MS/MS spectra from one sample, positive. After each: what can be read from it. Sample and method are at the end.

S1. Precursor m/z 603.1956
mz[97.029] = 0.08 = C5H5O2+
mz[106.064] = 0.08 = C7H8N+
mz[108.045] = 0.16 = C6H6NO+
mz[120.041] = 0.13
mz[122.061] = 0.18 = C7H8NO+
mz[124.086] = 0.39 = C6H10N3+
mz[125.089] = 0.08
mz[127.040] = 0.12 = C6H7O3+
mz[134.061] = 0.16 = C8H8NO+
mz[145.049] = 0.26 = C6H9O4+
mz[146.060] = 0.08 = C9H8NO+
mz[150.057] = 0.07
mz[156.011] = 0.19 = C6H6NO2S+
mz[160.074] = 0.11
mz[163.062] = 0.16 = C7H7N4O+
mz[186.032] = 0.19
mz[198.022] = 0.31 = C8H8NO3S+
mz[204.044] = 0.72
mz[205.044] = 0.07
mz[220.095] = 0.07
mz[238.106] = 0.23
mz[239.113] = 0.08
mz[254.113] = 0.14 = C11H16N3O4+
mz[258.099] = 0.08
mz[279.091] = 0.77 = C12H15N4O2S+
mz[279.132] = 0.12
mz[280.094] = 0.10
mz[318.064] = 0.46
mz[321.101] = 0.98
mz[322.105] = 0.28
mz[323.099] = 0.08
mz[336.073] = 0.11
mz[441.144] = 0.81
mz[442.143] = 0.33
mz[443.139] = 0.15
mz[603.195] = 1.00 = precursor
-> Tentatively Cc1cc(C)nc(NS(=O)(=O)c2ccc(NC3OC(CO)C(OC4OC(CO)C(O)C(O)C4O)C(O)C3O)cc2)n1 or a related isomer (C24H34N4O12S, [M+H]+). Class: Benzene and substituted derivatives. Confidence 0.62. Eluted at 55 s.
Chance of each structure for C24H34N4O12S [M+H]+: Cc1cc(C)nc(NS(=O)(=O)c2ccc(NC3OC(CO)C(OC4OC(CO)C(O)C(O)C4O)C(O)C3O)cc2)n1 (0.62) | other (0.38)

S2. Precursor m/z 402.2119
mz[79.054] = 0.05 = C6H7+
mz[97.032] = 0.07
mz[99.044] = 0.06 = C5H7O2+
mz[101.025] = 0.09
mz[116.908] = 0.05
mz[123.120] = 0.21
mz[134.133] = 0.05
mz[145.050] = 0.34 = C6H9O4+
mz[156.108] = 0.06
mz[163.005] = 0.04
mz[163.064] = 0.05
mz[174.114] = 0.05 = C8H16NO3+
mz[178.921] = 0.05
mz[182.075] = 0.04
mz[195.093] = 0.05
mz[202.107] = 1.00 = C9H16NO4+
mz[203.110] = 0.08
mz[204.111] = 0.05
mz[222.948] = 0.05
mz[228.126] = 0.06
mz[230.828] = 0.04
mz[290.980] = 0.05
mz[322.898] = 0.04
mz[337.922] = 0.04
mz[340.866] = 0.04
mz[348.940] = 0.04
mz[400.197] = 0.05
mz[402.208] = 0.11 = precursor
-> Likely formula C19H31NO8 ([M+H]+, ion C19H32NO8+). Class: Carboxylic acids and derivatives. A better scan would help confirm this. Confidence 0.92. Eluted at 135 s.
Chance of each structure for C19H31NO8 [M+H]+: CC1(C)CC(OC(=O)CCC(=O)O)CC(C)(C)N1CCOC(=O)CCC(=O)O (in silico) (0.20) | other (0.80)

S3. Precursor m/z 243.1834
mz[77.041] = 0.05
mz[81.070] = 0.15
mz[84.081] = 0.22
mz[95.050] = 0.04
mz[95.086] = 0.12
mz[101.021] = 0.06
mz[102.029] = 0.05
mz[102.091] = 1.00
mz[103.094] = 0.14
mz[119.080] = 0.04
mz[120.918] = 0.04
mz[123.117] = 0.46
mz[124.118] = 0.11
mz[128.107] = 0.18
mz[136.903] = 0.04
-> Low-mass fragments fit 84.081 C5H10N+, 81.070 C6H9+. Often a marker: 84.081 (lysine or pipecolate immonium); isomers are possible. Eluted at 98 s.

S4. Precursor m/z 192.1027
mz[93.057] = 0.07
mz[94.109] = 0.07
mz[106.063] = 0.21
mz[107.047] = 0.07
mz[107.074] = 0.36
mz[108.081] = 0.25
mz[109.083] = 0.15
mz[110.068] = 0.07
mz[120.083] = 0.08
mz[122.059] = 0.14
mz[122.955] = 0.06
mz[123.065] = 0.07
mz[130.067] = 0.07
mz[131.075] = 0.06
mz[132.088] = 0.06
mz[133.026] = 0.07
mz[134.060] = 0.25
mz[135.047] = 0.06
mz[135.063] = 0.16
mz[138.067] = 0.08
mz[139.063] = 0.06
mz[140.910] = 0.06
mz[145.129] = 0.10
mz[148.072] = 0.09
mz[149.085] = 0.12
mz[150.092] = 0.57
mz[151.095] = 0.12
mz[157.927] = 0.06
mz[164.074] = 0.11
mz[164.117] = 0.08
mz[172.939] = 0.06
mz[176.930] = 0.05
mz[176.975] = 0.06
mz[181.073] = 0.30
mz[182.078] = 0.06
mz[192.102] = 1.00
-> The ion is C11H14NO2+. A better scan would help confirm this. Eluted at 144 s.

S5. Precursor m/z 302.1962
mz[84.079] = 0.09
mz[95.087] = 0.04 = C7H11+
mz[96.094] = 0.05
mz[98.066] = 0.04
mz[99.045] = 0.16 = C5H7O2+
mz[100.045] = 0.05
mz[101.023] = 0.07 = C4H5O3+
mz[102.092] = 0.14 = C5H12NO+
mz[103.110] = 0.04
mz[110.010] = 0.05 = CH4NO5+ loss of C14H24
mz[112.045] = 0.04
mz[113.056] = 0.06
mz[123.118] = 0.09 = C9H15+ loss of C6H13NO5
mz[124.122] = 0.04
mz[128.106] = 0.08 = C7H14NO+ loss of C8H14O4
mz[145.050] = 1.00 = C6H9O4+ loss of C9H19NO
mz[145.110] = 0.04
mz[152.022] = 0.05
mz[152.103] = 0.04
mz[162.075] = 0.26 = C6H12NO4+ loss of C9H16O
mz[180.900] = 0.05
mz[183.021] = 0.04
mz[184.025] = 0.05
mz[202.108] = 0.98 = C9H16NO4+ loss of C6H12O
mz[203.112] = 0.23
mz[219.091] = 0.04
mz[240.160] = 0.05 = C13H22NO3+ loss of C2H6O2
mz[246.142] = 0.04
mz[302.195] = 0.24 = precursor
-> Ion formula probably C15H28NO5+. Confidence 0.55. Eluted at 33 s.
Chance of each structure for C15H27NO5 [M+H]+: CC1(C)CC(O)CC(C)(C)N1CCOC(=O)CCC(=O)O (0.15) | CC1(C)CC(O)CC(C)(C)N1CCOC(=O)CCOC=O (0.08) | other (0.77)

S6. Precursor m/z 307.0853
mz[80.051] = 0.07 = C5H6N+
mz[92.049] = 0.07 = C6H6N+
mz[93.033] = 0.22 = C6H5O+
mz[93.057] = 0.09
mz[95.060] = 0.15 = C5H7N2+
mz[96.068] = 0.08
mz[107.047] = 0.06 = C2H7N2O3+
mz[107.061] = 0.05 = C6H7N2+ from *c1nc(C)cc(C)n1
mz[108.044] = 0.22 = C6H6NO+ loss of C7H9N3O2S
mz[109.050] = 0.05 = C4H5N4+ loss of C9H10O3S
mz[120.044] = 0.50 = C7H6NO+ from *c1ccc(NC=O)cc1
mz[121.048] = 0.10
mz[122.069] = 0.10
mz[123.079] = 0.84
mz[124.086] = 0.85 = C6H10N3+ from *Nc1nc(C)cc(C)n1
mz[125.072] = 0.09 = C6H9N2O+ loss of C7H6N2O2S
mz[125.088] = 0.09
mz[136.039] = 0.48 = C7H6NO2+ loss of C6H9N3OS
mz[137.046] = 0.05 = C5H5N4O+ loss of C8H10O2S
mz[138.054] = 0.15 = C7H8NO2+ loss of C6H7N3OS
mz[148.050] = 0.25 = C7H6N3O+ loss of C6H9NO2S
mz[184.007] = 0.45 = C7H6NO3S+ from *S(=O)(=O)c1ccc(NC=O)cc1
mz[185.008] = 0.08
mz[186.033] = 0.67 = C6H8N3O2S+ from *S(=O)(=O)Nc1nc(C)cc(C)n1
mz[187.034] = 0.07
mz[204.044] = 0.74 = C6H10N3O3S+ loss of C7H5N
mz[205.044] = 0.16 = C10H9N2OS+ loss of C3H6N2O2
mz[206.038] = 0.06 = C9H8N3OS+ loss of C4H7NO2
mz[213.114] = 0.20 = C12H13N4+ loss of CH2O3S
mz[214.115] = 0.11
mz[241.108] = 1.00 = C13H13N4O+ loss of H2O2S
mz[242.110] = 0.12
mz[243.118] = 0.05
mz[289.070] = 0.06
mz[307.085] = 0.79 = precursor
-> [M+H]+ of C13H14N4O3S, probably Cc1cc(C)nc(NS(=O)(=O)c2ccc(NC=O)cc2)n1. Class: Benzene and substituted derivatives. Confidence 0.71. Eluted at 159 s.
Chance of each structure for C13H14N4O3S [M+H]+: Cc1cc(C)nc(NS(=O)(=O)c2ccc(NC=O)cc2)n1 (0.71) | other (0.29)

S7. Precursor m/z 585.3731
mz[103.013] = 0.09 = C2H3N2O3+
mz[110.029] = 0.09
mz[110.062] = 0.09
mz[117.106] = 0.08
mz[123.118] = 0.08 = C9H15+
mz[124.120] = 0.09
mz[162.076] = 0.10 = C6H12NO4+
mz[169.136] = 0.12 = C9H17N2O+
mz[184.169] = 0.19 = C11H22NO+
mz[184.195] = 0.12
mz[185.170] = 0.09
mz[186.175] = 0.10
mz[202.108] = 1.00 = C9H16NO4+
mz[203.108] = 0.20 = C13H15O2+
mz[221.967] = 0.09
mz[222.886] = 0.09
mz[228.120] = 0.11
mz[302.198] = 0.15 = C15H28NO5+
mz[324.209] = 0.07
mz[329.147] = 0.08
mz[345.237] = 0.08 = C17H33N2O5+
mz[373.060] = 0.08
mz[395.211] = 0.10 = C21H31O7+ loss of C9H22N2O2
mz[399.049] = 0.08
mz[402.268] = 0.08
mz[428.959] = 0.07
mz[431.131] = 0.08
mz[445.250] = 0.11
mz[455.917] = 0.07
mz[457.102] = 0.12
mz[485.286] = 0.12
mz[486.290] = 0.09 = C28H40NO6+ loss of C2H13NO3
mz[486.432] = 0.08
mz[492.885] = 0.15
mz[501.210] = 0.08
mz[585.374] = 0.75 = precursor
-> Ion formula probably C30H53N2O9+. A better scan would help confirm this. Confidence 0.70. Eluted at 148 s.

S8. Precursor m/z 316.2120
mz[51.996] = 0.05
mz[61.929] = 0.07
mz[81.072] = 0.12 = C6H9+
mz[83.053] = 0.05
mz[84.081] = 0.13 = C5H10N+
mz[84.968] = 0.10
mz[95.050] = 0.06 = C6H7O+
mz[95.072] = 0.06
mz[95.087] = 0.07 = C7H11+
mz[102.091] = 1.00 = C5H12NO+
mz[103.096] = 0.06
mz[110.069] = 0.11
mz[115.037] = 0.14
mz[116.041] = 0.06
mz[116.103] = 0.06
mz[121.099] = 0.09
mz[122.106] = 0.05
mz[123.116] = 0.38 = C9H15+ loss of C7H15NO5
mz[124.086] = 0.06
mz[128.109] = 0.16 = C7H14NO+ loss of C9H16O4
mz[139.002] = 0.05
mz[154.871] = 0.04
mz[166.037] = 0.04
mz[184.171] = 0.05 = C11H22NO+ loss of C5H8O4
mz[185.181] = 0.05
mz[194.043] = 0.07
mz[201.988] = 0.06
mz[222.165] = 0.06
mz[230.940] = 0.05
mz[232.038] = 0.06
mz[232.929] = 0.05
mz[265.106] = 0.05
mz[272.902] = 0.06
mz[277.896] = 0.05
mz[279.934] = 0.05
mz[316.213] = 0.13 = precursor
-> Likely formula C16H29NO5 ([M+H]+, ion C16H30NO5+). A better scan would help confirm this. Confidence 0.85. Eluted at 135 s.
Chance of each structure for C16H29NO5 [M+H]+: COC(=O)CCC(=O)OCCN1C(C)(C)CC(O)CC1(C)C (0.09) | CC1(C)CC(OC(=O)CCCC(=O)O)CC(C)(C)N1CCO (in silico) (0.03) | other (0.88)

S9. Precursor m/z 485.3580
mz[50.965] = 0.09
mz[84.085] = 0.14
mz[102.092] = 0.60 = C5H12NO+
mz[103.096] = 0.11
mz[123.121] = 0.09
mz[128.107] = 0.09 = C7H14NO+
mz[136.062] = 0.25 = C4H10NO4+
mz[138.055] = 0.09 = C7H8NO2+
mz[162.075] = 0.09 = C6H12NO4+
mz[184.098] = 0.10 = C9H14NO3+
mz[184.170] = 0.57 = C11H22NO+
mz[191.076] = 0.09
mz[202.107] = 0.35 = C9H16NO4+
mz[203.063] = 0.09
mz[203.109] = 0.11
mz[212.185] = 0.09
mz[220.967] = 0.10
mz[224.977] = 0.13
mz[259.031] = 0.09
mz[279.036] = 0.12
mz[280.034] = 0.09
mz[284.184] = 0.09 = C15H26NO4+
mz[302.195] = 0.42 = C15H28NO5+ loss of C11H21NO
mz[303.222] = 0.10
mz[314.175] = 0.10
mz[314.844] = 0.09
mz[325.218] = 0.09
mz[344.915] = 0.09
mz[345.233] = 0.19
mz[358.974] = 0.10
mz[385.264] = 0.24
mz[385.802] = 0.10
mz[386.269] = 0.13 = C24H36NO3+ loss of C2H13NO3
mz[408.018] = 0.09
mz[429.313] = 0.10
mz[485.358] = 1.00 = precursor
-> Ion formula probably C26H49N2O6+. Confidence 0.54. Eluted at 63 s.
Chance of each structure for C26H48N2O6 [M+H]+: CC1(C)CC(OC(=O)CCC(=O)OC2CC(C)(C)N(CCO)C(C)(C)C2)CC(C)(C)N1CCO (0.20) | CCON1C(C)(C)CC(OC(=O)CCC(=O)OC2CC(C)(C)N(OCC)C(C)(C)C2)CC1(C)C (0.10) | CC(O)N1C(C)(C)CC(OC(=O)CCC(=O)OC2CC(C)(C)N(C(C)O)C(C)(C)C2)CC1(C)C (0.07) | other (0.63)

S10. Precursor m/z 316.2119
mz[84.080] = 0.05 = C5H10N+
mz[84.965] = 0.05
mz[85.066] = 0.05 = C5H9O+
mz[88.047] = 0.08
mz[99.045] = 0.21 = C5H7O2+
mz[102.089] = 0.12
mz[115.040] = 0.23 = C5H7O3+
mz[116.041] = 0.07
mz[123.119] = 0.06
mz[144.065] = 0.11 = C6H10NO3+ loss of C10H20O2
mz[159.065] = 0.61 = C7H11O4+ loss of C9H19NO
mz[160.064] = 0.06
mz[176.091] = 0.06 = C7H14NO4+ loss of C9H16O
mz[216.124] = 1.00 = C10H18NO4+ loss of C6H12O
mz[217.127] = 0.11
mz[242.139] = 0.05 = C12H20NO4+ loss of C4H10O
mz[316.213] = 0.17 = precursor
-> Tentatively COC(=O)CCC(=O)OCCN1C(C)(C)CC(O)CC1(C)C (C16H29NO5, [M+H]+). Confidence 0.60. Eluted at 88 s.
Chance of each structure for C16H29NO5 [M+H]+: COC(=O)CCC(=O)OCCN1C(C)(C)CC(O)CC1(C)C (0.60) | C=C(CC(=O)OC)OOCCN1C(C)(C)CC(O)CC1(C)C (0.06) | COC(=O)CCC(=O)OCCN1C(C)(C)CCC(O)C1(C)C (0.03) | other (0.31)

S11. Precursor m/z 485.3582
mz[81.067] = 0.05
mz[84.078] = 0.13
mz[101.872] = 0.09
mz[102.092] = 0.94 = C5H12NO+
mz[103.091] = 0.05
mz[103.108] = 0.07
mz[123.115] = 0.11
mz[124.121] = 0.11
mz[128.106] = 0.14 = C7H14NO+
mz[128.131] = 0.07
mz[135.116] = 0.06 = C10H15+
mz[147.001] = 0.07
mz[164.920] = 0.06
mz[172.887] = 0.05
mz[184.169] = 0.22 = C11H22NO+
mz[185.170] = 0.06
mz[205.030] = 0.06
mz[242.996] = 0.06
mz[244.971] = 0.05
mz[255.111] = 0.08
mz[279.038] = 0.06
mz[298.900] = 0.06
mz[302.195] = 0.44 = C15H28NO5+ loss of C11H21NO
mz[303.197] = 0.09
mz[320.915] = 0.05
mz[321.963] = 0.05
mz[324.855] = 0.05
mz[329.873] = 0.05
mz[365.109] = 0.05
mz[366.984] = 0.07
mz[391.910] = 0.05
mz[398.852] = 0.06
mz[424.313] = 0.05
mz[426.915] = 0.07
mz[450.900] = 0.07
mz[485.357] = 1.00 = precursor
-> Ion formula probably C26H49N2O6+. Confidence 0.74. Eluted at 100 s.
Chance of each structure for C26H48N2O6 [M+H]+: CC1(C)CC(OC(=O)CCC(=O)OC2CC(C)(C)N(CCO)C(C)(C)C2)CC(C)(C)N1CCO (0.23) | CCON1C(C)(C)CC(OC(=O)CCC(=O)OC2CC(C)(C)N(OCC)C(C)(C)C2)CC1(C)C (0.16) | CC(O)N1C(C)(C)CC(OC(=O)CCC(=O)OC2CC(C)(C)N(C(C)O)C(C)(C)C2)CC1(C)C (0.11) | other (0.50)

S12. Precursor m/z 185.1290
mz[74.894] = 0.11
mz[84.957] = 0.10
mz[97.083] = 0.10
mz[98.060] = 0.56 = C5H8NO+ loss of C4H9NO
mz[98.968] = 0.07
mz[99.006] = 0.11
mz[100.075] = 0.13 = C5H10NO+ loss of C4H7NO
mz[105.035] = 0.08
mz[112.957] = 0.14
mz[113.096] = 0.08 = C7H13O+ loss of C2H4N2O
mz[113.961] = 0.09
mz[116.972] = 0.11
mz[118.861] = 0.05
mz[118.939] = 0.07
mz[118.967] = 0.13
mz[124.991] = 0.09
mz[125.108] = 0.23 = C7H13N2+ loss of C2H4O2
mz[126.092] = 1.00 = C7H12NO+ loss of C2H5NO
mz[127.093] = 0.17
mz[137.062] = 0.10
mz[148.972] = 0.08
mz[149.983] = 0.13
mz[169.060] = 0.09
mz[177.062] = 0.07
-> Tentatively N-[3-(2-oxopyrrolidin-1-yl)propyl]acetamide, CC(=O)NCCCN1CCCC1=O (C9H16N2O2, [M+H]+). Confidence 0.57. Eluted at 45 s.
Chance of each structure for C9H16N2O2 [M+H]+: N-[3-(2-oxopyrrolidin-1-yl)propyl]acetamide, CC(=O)NCCCN1CCCC1=O (0.57) | other (0.43)

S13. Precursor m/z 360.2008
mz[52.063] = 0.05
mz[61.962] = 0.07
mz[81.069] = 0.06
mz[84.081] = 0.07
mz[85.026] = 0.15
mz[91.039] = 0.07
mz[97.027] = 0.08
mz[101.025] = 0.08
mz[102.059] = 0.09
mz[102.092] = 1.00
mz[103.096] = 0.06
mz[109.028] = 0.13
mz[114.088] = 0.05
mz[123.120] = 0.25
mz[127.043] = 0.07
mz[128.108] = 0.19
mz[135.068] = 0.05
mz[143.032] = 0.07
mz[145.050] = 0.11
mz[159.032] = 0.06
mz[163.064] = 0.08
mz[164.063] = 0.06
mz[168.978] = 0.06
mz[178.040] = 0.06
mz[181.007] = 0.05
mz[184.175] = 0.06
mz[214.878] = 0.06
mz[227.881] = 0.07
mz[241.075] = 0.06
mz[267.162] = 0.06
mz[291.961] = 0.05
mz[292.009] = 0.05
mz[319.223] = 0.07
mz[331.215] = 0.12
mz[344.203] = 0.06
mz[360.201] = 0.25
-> Low-mass fragments fit 91.039 C3H7O3+, 84.081 C5H10N+. Eluted at 74 s.

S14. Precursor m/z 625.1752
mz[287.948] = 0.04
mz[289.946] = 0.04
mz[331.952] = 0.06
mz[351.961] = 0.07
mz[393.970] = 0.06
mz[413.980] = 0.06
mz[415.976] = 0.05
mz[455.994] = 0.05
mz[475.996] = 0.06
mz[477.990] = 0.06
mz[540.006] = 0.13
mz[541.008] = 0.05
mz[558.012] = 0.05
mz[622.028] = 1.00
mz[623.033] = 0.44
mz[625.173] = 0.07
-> The ion is C28H33O16+. Much of the strong signal is not assigned to this ion. Eluted at 73 s.

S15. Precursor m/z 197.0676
mz[98.059] = 0.43
mz[99.062] = 0.07
mz[99.945] = 0.08
mz[105.071] = 0.08
mz[108.056] = 0.10 = C5H6N3+ loss of C2H3NO3
mz[112.053] = 0.18
mz[113.033] = 0.07
mz[120.084] = 0.11
mz[121.030] = 0.10
mz[123.092] = 0.10
mz[134.940] = 0.08
mz[134.961] = 0.07
mz[135.056] = 0.07
mz[137.085] = 0.09
mz[138.069] = 0.07
mz[139.085] = 0.08
mz[140.046] = 1.00 = C5H6N3O2+ loss of C2H3NO
mz[140.184] = 0.07
mz[140.957] = 0.06
mz[141.043] = 0.12
mz[142.953] = 0.07
mz[148.989] = 0.06
mz[150.096] = 0.10
mz[150.968] = 0.07
mz[151.124] = 0.07
mz[153.955] = 0.07
mz[158.052] = 0.07
mz[158.935] = 0.06
mz[166.032] = 0.08
mz[174.972] = 0.10
mz[177.022] = 0.10
mz[179.060] = 0.07
mz[182.045] = 0.18
mz[194.947] = 0.06
mz[195.113] = 0.25
mz[197.068] = 0.29 = precursor
-> Tentatively 1,7-dimethyluric acid, Cn1c(=O)[nH]c2[nH]c(=O)n(C)c2c1=O (C7H8N4O3, [M+H]+). Confidence 0.58. Eluted at 52 s.
Chance of each structure for C7H8N4O3 [M+H]+: 1,7-dimethyluric acid, Cn1c(=O)[nH]c2[nH]c(=O)n(C)c2c1=O (0.58) | 1,9-dimethyluric acid, Cn1c(=O)[nH]c2c([nH]c(=O)n2C)c1=O (0.19) | other (0.23)

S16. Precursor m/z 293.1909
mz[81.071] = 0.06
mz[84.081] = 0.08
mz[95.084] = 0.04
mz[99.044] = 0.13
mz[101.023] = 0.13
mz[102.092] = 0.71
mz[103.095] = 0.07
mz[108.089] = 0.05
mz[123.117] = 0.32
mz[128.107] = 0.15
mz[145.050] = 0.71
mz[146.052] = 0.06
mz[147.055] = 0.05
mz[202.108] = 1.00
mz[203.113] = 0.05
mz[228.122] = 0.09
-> Low-mass fragments fit 84.081 C5H10N+, 81.071 C6H9+. Eluted at 158 s.

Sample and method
Species: Homo sapiens
Mass spectrometer: maXis
Method: RPLC positive mode, maXis impact HD
Material: breast milk
Study: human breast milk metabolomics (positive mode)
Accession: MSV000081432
